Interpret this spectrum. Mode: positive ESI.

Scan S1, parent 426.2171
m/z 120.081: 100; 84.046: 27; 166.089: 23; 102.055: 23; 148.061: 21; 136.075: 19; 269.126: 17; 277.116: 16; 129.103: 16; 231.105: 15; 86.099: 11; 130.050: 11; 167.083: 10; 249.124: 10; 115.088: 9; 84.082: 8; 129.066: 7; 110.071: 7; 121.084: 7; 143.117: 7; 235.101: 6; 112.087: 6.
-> Fragments with one fitting formula: 130.050 C5H8NO3+, 129.103 C6H13N2O+, 129.066 C5H9N2O2+, 120.081 C8H10N+, 112.087 C5H10N3+, 110.071 C5H8N3+, 102.055 C4H8NO2+, 84.082 C5H10N+. Formula: undetermined. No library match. Eluted at 206 s.

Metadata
Organism or sample type: Kyphosus sandwicensis
MS platform: maXis
Preparation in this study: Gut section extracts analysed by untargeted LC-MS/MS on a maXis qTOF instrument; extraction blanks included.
Study design: Untargeted metabolomics of gut sections from Kyphosus fish fed monodiets of seaweeds (Sargassum, Gracilaria or a mixture) in captivity, compared with wild-caught fish. The design compares diets and gut sections.
Run details: treatment: mixed Sargassum and Gracilaria diet; setting: farmed; material: stomach
Dataset: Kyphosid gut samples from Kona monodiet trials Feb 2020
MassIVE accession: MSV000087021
